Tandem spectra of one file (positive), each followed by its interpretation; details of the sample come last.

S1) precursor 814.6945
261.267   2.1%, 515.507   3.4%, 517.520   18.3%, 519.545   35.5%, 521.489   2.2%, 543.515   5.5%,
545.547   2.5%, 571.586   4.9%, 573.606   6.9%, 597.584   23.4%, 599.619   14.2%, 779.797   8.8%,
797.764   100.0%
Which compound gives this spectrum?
Composition C51H92NO6+; not identified further. A better scan would help confirm this. Much of the strong signal is not assigned to this ion. RT = 25.8 min

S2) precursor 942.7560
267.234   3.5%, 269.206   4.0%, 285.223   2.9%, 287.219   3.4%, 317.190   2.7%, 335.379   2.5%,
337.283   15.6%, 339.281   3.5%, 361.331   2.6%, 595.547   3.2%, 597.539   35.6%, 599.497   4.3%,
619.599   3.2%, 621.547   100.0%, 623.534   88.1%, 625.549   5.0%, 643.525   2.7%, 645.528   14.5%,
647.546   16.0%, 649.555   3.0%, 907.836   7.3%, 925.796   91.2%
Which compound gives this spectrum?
Ion formula probably C61H100NO6+. A better scan would help confirm this. RT = 26.2 min

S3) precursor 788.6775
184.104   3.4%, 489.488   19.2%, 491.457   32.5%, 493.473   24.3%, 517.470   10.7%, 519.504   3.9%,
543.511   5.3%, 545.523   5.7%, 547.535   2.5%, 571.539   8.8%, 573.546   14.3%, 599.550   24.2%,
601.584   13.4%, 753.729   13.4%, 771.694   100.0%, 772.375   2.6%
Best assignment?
Composition C49H90NO6+; not identified further. A better scan would help confirm this. RT = 25.6 min

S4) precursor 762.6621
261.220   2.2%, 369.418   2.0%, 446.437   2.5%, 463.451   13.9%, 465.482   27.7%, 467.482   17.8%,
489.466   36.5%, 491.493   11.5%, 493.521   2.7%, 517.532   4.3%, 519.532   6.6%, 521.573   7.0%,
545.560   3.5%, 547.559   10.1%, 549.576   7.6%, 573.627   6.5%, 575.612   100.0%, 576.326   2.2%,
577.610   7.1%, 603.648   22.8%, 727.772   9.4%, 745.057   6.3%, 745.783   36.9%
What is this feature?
Assigned ions: 603.648 C42H83O+, 575.612 C40H79O+, 489.466 C33H61O2+, 467.482 C31H63O2+, 463.451 C31H59O2+. Ion formula probably C47H88NO6+. RT = 25.7 min

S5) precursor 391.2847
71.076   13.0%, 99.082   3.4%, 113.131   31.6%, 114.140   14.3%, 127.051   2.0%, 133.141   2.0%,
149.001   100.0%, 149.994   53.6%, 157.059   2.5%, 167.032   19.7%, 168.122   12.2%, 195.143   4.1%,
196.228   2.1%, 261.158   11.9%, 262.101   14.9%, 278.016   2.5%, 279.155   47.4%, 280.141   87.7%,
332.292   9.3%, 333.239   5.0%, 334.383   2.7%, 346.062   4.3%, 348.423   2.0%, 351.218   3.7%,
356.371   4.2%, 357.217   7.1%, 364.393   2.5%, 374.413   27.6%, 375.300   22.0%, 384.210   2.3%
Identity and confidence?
Ion formula probably C24H39O4+. Much of the strong signal is not assigned to this ion. RT = 26.1 min

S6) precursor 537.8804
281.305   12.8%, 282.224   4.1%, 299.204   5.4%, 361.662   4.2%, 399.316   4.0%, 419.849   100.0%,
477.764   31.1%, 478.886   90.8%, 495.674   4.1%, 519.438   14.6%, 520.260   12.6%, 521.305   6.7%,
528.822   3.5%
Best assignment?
Likely inorganic or metal-containing ion. A better scan would help confirm this. Estimated probability 0.78. RT = 25.9 min

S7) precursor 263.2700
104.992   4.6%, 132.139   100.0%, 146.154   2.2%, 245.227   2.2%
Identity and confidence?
Ion formula probably C14H35N2O2+. Estimated probability 0.74. RT = 25.7 min

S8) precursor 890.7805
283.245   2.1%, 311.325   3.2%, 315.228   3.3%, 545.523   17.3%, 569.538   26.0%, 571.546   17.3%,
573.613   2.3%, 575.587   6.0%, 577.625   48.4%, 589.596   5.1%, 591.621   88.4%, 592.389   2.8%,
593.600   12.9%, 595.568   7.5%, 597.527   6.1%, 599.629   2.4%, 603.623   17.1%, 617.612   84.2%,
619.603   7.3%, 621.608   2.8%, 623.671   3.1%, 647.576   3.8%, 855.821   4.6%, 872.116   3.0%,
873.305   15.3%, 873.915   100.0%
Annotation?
Composition C55H104NO7+; not identified further. A better scan would help confirm this. RT = 25.9 min

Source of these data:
Mass spectrometer: LTQ Velos ETD
Sample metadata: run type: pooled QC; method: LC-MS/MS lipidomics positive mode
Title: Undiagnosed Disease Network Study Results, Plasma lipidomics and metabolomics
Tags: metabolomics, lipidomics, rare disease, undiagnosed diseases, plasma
